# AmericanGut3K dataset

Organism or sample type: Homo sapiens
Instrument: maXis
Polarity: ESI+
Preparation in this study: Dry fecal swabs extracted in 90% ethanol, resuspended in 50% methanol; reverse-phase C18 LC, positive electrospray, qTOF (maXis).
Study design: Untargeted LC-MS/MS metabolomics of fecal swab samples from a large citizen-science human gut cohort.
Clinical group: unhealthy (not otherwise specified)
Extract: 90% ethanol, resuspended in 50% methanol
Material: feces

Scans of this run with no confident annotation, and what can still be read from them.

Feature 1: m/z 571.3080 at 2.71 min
{"peaks": [[571.304, 100.0, "precursor"], [569.248, 8.7], [568.279, 10.3], [553.222, 14.6], [501.081, 8.9], [495.241, 9.4, "C23H35N4O8+ (loss of C2H8N2O)"], [493.254, 9.9], [458.662, 7.5], [458.219, 9.4], [409.159, 7.7, "C19H25N2O8+"], [406.494, 7.0], [382.084, 7.5], [352.170, 7.7, "C13H26N3O8+"], [350.113, 9.2], [324.143, 12.2, "C16H22NO6+"], [249.114, 8.0, "C15H13N4+"], [213.129, 10.8], [208.073, 7.3], [115.088, 10.1], [111.117, 8.0, "C8H15+"], [110.100, 10.3], [101.110, 7.5]]}
Annotation: Best ion formula, uncertain: C25H43N6O9+. A better scan would help confirm this.
Structure candidates for C25H42N6O9 [M+H]+, most likely first: CCC(C)C(NC(=O)C(N)CCC(=O)O)C(=O)NC(C(=O)N1CCCC1C(=O)NC(CC(N)=O)C(=O)O)C(C)C, p=5% | CCC(C)C(NC(=O)C(N)CC(=O)O)C(=O)NC(C(=O)N1CCCC1C(=O)NC(CC(N)=O)C(=O)O)C(C)CC (in silico), p=4% | CC(C)CC(NC(=O)C(CCC(=O)O)NC(=O)C(N)C(C)C)C(=O)NC(CC(N)=O)C(=O)N1CCCC1C(=O)O (in silico), p=3% | something else, p=88%

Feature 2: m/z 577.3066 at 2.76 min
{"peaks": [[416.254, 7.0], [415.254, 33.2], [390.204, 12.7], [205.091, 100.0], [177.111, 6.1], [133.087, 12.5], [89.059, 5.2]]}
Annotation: Best ion formula, uncertain: C24H49O15+. A better scan would help confirm this. Some main peaks are unassigned, so the spectrum may be mixed.

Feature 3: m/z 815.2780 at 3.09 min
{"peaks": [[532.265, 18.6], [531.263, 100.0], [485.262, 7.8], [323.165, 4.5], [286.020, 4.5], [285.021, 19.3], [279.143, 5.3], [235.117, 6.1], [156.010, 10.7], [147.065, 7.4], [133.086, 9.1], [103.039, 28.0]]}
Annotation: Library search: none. No formula scored well. By mass alone: 133.086 C6H13O3+, 103.039 C4H7O3+.

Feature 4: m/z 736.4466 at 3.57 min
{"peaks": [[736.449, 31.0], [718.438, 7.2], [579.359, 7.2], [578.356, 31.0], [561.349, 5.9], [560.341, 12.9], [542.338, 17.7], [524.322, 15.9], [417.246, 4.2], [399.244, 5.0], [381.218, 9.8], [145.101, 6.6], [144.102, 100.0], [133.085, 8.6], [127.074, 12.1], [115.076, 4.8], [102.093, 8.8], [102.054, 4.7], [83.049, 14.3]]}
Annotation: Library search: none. No formula scored well. By mass alone: 145.101 C11H13+, 144.102 C7H14NO2+.

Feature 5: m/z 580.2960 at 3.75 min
{"peaks": [[580.302, 36.1, "precursor"], [577.378, 16.1], [571.833, 13.9], [571.333, 32.0], [569.357, 12.6], [568.853, 22.4], [564.271, 12.0], [563.268, 40.1, "C26H43O13+ (loss of NH3)"], [295.693, 9.7], [265.161, 13.9], [243.151, 15.2], [237.075, 32.3, "C12H13O5+"], [199.125, 11.4], [194.054, 12.8], [193.049, 74.7, "C10H9O4+"], [177.113, 60.3], [166.092, 13.6], [155.100, 24.0], [149.022, 15.6, "C8H5O3+"], [144.075, 9.7], [133.086, 100.0, "C6H13O3+"], [89.059, 93.3, "C4H9O2+"]]}
Annotation: Best ion formula, uncertain: C26H46NO13+.
Structure candidates for C26H42O13 [M+NH4]+, most likely first: O=C(O)c1ccccc1C(=O)OCCOCCOCCOCCOCCOCCOCCOCCOCCO (in silico), p=17% | something else, p=83%

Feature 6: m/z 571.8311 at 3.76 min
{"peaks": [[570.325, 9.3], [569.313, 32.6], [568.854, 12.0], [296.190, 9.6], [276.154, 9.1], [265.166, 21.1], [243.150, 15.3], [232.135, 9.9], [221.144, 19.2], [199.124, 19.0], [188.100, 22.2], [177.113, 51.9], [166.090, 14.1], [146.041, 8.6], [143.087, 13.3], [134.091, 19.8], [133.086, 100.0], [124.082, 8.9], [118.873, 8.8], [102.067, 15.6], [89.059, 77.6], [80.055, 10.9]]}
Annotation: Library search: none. No formula scored well. By mass alone: 133.086 C6H13O3+, 89.059 C4H9O2+. Often a marker: 133.086 (polyethylene glycol unit), 89.059 (polyethylene glycol unit); isomers are possible.

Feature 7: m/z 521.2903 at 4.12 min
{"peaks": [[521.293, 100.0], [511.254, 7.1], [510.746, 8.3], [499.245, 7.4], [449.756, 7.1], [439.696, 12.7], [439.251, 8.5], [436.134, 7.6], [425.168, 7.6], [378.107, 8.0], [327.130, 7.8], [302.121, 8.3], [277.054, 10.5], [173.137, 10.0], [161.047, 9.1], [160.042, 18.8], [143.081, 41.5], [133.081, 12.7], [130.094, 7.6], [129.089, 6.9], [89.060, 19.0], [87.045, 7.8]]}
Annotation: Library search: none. No formula scored well. By mass alone: 143.081 C6H11N2O2+, 89.060 C4H9O2+. Often a marker: 89.060 (polyethylene glycol unit); isomers are possible.

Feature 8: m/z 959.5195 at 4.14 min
{"peaks": [[959.529, 23.5, "precursor"], [957.059, 48.3], [652.402, 16.5], [651.407, 34.5, "C36H59O10+"], [615.386, 26.6, "C36H55O8+"], [458.370, 27.5], [457.368, 100.0, "C30H49O3+"], [439.354, 78.0, "C30H47O2+"], [421.344, 42.8, "C30H45O+"], [233.190, 32.4, "C16H25O+"], [217.200, 25.7], [215.182, 27.8], [213.169, 25.1], [207.175, 48.3], [193.160, 18.0], [189.162, 23.9], [161.130, 17.4], [147.063, 21.7], [141.019, 21.1], [129.059, 15.9], [111.045, 21.4, "C6H7O2+"], [85.030, 19.9]]}
Annotation: Likely formula C48H78O19 ([M+H]+, ion C48H79O19+).
Structure candidates for C48H78O19 [M+H]+, most likely first: CC1OC(OC2C(OC3C(OC4CCC5(C)C(CCC6(C)C5CC=C5C7CC(C)(CO)CC(O)C7(C)CCC56C)C4(C)CO)OC(C(=O)O)C(O)C3O)OC(CO)C(O)C2O)C(O)C(O)C1O, p=20% | soyasaponin A3, CC1OC(OC2C(OC3C(OC4CCC5(C)C(CCC6(C)C5CC=C5C7CC(C)(C)C(O)C(O)C7(C)CCC56C)C4(C)CO)OC(C(=O)O)C(O)C3O)OC(CO)C(O)C2O)C(O)C(O)C1O, p=13% | something else, p=67%

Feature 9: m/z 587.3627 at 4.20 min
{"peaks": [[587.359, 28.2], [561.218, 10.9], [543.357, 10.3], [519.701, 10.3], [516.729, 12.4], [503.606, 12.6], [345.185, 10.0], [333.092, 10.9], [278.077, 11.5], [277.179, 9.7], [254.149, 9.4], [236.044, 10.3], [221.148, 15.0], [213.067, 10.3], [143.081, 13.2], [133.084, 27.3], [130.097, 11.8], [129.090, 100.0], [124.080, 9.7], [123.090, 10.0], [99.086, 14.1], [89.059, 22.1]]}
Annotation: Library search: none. No formula scored well. By mass alone: 130.097 C5H12N3O+, 89.059 C4H9O2+. Often a marker: 89.059 (polyethylene glycol unit); isomers are possible.

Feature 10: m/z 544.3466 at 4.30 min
{"peaks": [[526.344, 7.4], [512.170, 6.9], [509.357, 5.2], [508.331, 21.8], [507.205, 8.9], [505.203, 6.1], [492.577, 4.9], [414.297, 5.7], [365.234, 9.8], [339.261, 4.9], [294.149, 5.8, "C19H20NO2+"], [271.094, 5.1], [266.196, 5.2, "C12H28NO5+"], [233.135, 7.1], [227.051, 6.1], [221.138, 5.2, "C10H21O5+"], [199.130, 6.9], [170.042, 5.7], [144.101, 100.0, "C7H14NO2+"], [133.086, 6.3, "C6H13O3+"], [102.091, 29.3, "C5H12NO+"], [89.057, 6.9]]}
Annotation: Best ion formula, uncertain: C28H50NO9+.
Structure candidates for C28H49NO9 [M+H]+, most likely first: CCC(O)C(C)(O)C1OC(=O)C(C)C(O)C(C)C(OC2OC(C)CC(NC)C2O)C2(C)CC(C)=C(O2)C1C, p=14% | something else, p=86%

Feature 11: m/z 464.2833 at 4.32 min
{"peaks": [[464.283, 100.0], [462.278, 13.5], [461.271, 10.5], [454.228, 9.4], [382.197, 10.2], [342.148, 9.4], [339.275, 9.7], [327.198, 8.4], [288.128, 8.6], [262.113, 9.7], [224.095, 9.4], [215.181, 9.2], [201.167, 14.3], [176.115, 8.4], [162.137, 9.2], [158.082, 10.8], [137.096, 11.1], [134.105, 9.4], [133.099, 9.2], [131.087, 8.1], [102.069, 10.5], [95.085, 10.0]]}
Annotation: Best ion formula, uncertain: C26H42NO4S+. A better scan would help confirm this.

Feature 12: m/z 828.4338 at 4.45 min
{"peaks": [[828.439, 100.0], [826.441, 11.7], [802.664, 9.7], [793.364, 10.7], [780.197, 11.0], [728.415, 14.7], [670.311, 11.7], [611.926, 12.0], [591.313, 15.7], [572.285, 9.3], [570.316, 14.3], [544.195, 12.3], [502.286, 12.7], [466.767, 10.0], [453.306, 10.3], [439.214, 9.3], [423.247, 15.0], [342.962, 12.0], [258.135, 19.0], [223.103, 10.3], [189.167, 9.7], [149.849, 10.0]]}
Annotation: Best ion formula, uncertain: C41H66NO16+. A better scan would help confirm this.

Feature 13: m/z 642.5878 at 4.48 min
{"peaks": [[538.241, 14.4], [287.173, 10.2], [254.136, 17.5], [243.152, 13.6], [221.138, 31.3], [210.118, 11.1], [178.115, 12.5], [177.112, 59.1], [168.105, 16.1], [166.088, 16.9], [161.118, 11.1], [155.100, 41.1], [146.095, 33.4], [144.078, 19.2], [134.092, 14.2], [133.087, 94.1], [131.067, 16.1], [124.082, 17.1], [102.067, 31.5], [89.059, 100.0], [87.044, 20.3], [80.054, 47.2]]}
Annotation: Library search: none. No formula scored well. By mass alone: 89.059 C4H9O2+, 87.044 C4H7O2+. Often a marker: 89.059 (polyethylene glycol unit); isomers are possible.

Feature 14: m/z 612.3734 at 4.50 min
{"peaks": [[612.371, 9.1, "precursor"], [451.322, 10.9], [450.322, 54.0, "C26H44NO5+"], [433.323, 10.9], [432.309, 38.9, "C26H42NO4+"], [415.303, 43.6], [414.300, 100.0, "C26H40NO3+"], [340.270, 11.3], [339.267, 30.6, "C24H35O+"], [321.258, 10.8, "C24H33+"], [280.193, 7.9], [213.165, 9.6], [199.126, 11.3], [198.125, 7.6], [185.128, 10.0], [172.095, 10.0, "C8H14NO3+"], [155.089, 8.7], [151.119, 10.6], [146.096, 7.6, "C10H12N+"], [133.086, 18.7, "C6H13O3+"], [89.060, 11.1, "C4H9O2+"], [87.043, 12.3, "C4H7O2+"]]}
Annotation: Likely formula C32H53NO10 ([M+H]+, ion C32H54NO10+).
Structure candidates for C32H53NO10 [M+H]+, most likely first: CC(CCC(=O)NCC(=O)O)C1CCC2C3CCC4CC(OC5OC(CO)C(O)C(O)C5O)CCC4(C)C3CC(O)C12C, p=14% | CC(CCC(=O)NCC(=O)O)C1CCC2C3C(O)CC4CC(OC5OC(CO)C(O)C(O)C5O)CCC4(C)C3CCC12C (in silico), p=8% | something else, p=78%

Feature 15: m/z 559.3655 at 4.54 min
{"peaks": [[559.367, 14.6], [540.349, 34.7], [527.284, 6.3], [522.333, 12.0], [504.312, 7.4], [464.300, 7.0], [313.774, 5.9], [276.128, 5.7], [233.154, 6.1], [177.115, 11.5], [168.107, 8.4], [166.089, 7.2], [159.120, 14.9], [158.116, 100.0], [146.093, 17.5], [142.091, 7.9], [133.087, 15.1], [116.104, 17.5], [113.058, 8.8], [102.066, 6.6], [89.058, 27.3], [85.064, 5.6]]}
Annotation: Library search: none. No formula scored well. By mass alone: 133.087 C6H13O3+. Often a marker: 133.087 (polyethylene glycol unit); isomers are possible.

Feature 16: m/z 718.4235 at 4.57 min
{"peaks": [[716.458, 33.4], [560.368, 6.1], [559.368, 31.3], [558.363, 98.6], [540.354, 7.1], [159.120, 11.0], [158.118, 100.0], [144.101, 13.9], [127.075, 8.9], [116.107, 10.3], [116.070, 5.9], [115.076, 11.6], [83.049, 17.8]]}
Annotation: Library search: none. No formula scored well. By mass alone: 158.118 C8H16NO2+, 116.070 C5H10NO2+, 115.076 C6H11O2+.

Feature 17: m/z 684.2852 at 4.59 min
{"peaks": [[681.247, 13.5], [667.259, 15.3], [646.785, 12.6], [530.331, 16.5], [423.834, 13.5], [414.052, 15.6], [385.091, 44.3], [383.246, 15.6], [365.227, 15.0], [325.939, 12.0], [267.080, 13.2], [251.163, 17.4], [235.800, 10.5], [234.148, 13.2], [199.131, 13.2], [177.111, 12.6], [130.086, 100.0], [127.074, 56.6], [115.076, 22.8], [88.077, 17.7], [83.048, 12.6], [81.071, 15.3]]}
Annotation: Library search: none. No formula scored well. Losses from the precursor: NH3 to 667.259. By mass alone: 115.076 C6H11O2+.

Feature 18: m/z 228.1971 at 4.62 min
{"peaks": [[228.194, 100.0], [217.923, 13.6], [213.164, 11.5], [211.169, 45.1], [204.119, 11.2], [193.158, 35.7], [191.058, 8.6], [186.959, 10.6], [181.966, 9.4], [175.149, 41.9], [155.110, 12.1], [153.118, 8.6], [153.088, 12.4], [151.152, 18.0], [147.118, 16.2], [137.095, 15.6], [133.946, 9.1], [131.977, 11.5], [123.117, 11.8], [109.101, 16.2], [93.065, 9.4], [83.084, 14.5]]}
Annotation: Best ion formula, uncertain: C13H26NO2+.

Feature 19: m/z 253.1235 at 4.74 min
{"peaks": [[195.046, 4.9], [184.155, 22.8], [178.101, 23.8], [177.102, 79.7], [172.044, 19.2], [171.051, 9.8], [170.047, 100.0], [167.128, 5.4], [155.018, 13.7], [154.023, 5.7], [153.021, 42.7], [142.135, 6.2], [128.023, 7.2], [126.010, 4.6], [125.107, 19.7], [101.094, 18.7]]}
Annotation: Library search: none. No formula scored well. By mass alone: 167.128 C8H15N4+.

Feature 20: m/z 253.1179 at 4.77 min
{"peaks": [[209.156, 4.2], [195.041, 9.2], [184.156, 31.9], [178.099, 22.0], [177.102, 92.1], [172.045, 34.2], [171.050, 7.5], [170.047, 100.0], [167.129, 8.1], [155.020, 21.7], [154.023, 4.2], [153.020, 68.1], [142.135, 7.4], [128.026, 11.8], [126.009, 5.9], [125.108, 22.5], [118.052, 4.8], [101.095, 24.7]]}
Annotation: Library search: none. Candidate ion formulas, none certain: C12H17N2O4+, score 0.54. Top candidate: [M+H]+ of C12H16N2O4. Assuming C12H17N2O4+: main product ions: 195.041 C8H7N2O4+, 177.102 C10H13N2O+, 125.108 C7H13N2+, 101.095 C6H13O+.

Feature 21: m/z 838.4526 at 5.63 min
{"peaks": [[838.455, 100.0, "precursor"], [748.065, 6.0], [680.358, 8.6], [660.672, 3.3], [618.337, 4.3, "C32H51NaO10+•"], [571.095, 4.2], [569.270, 3.5, "C24H43NO14+•"], [566.292, 9.6], [532.282, 5.5], [508.230, 3.3], [492.245, 3.6, "C22H38NO11+"], [445.246, 3.4, "C25H35NO6+•"], [423.232, 5.0, "C30H31O2+"], [405.219, 5.1], [388.264, 3.5], [299.201, 3.2, "C20H27O2+"], [298.124, 3.6, "C12H21NNaO6+"], [280.110, 3.7], [258.130, 3.3, "C10H21NNaO5+"], [113.057, 3.9, "C4H10NaO2+"], [89.058, 7.4], [80.055, 5.4]]}
Annotation: Best ion formula, uncertain: C41H69NNaO15+. This ion alone may not settle the call.

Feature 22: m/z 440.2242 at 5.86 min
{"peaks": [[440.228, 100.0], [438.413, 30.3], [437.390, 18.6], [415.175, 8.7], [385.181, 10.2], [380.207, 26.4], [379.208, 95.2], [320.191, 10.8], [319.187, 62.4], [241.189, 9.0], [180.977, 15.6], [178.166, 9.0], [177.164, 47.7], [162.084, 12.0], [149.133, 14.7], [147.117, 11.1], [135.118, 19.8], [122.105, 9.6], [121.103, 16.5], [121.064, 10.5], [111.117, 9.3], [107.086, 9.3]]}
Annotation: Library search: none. No formula scored well. By mass alone: 149.133 C11H17+, 147.117 C11H15+, 111.117 C8H15+, 107.086 C8H11+.
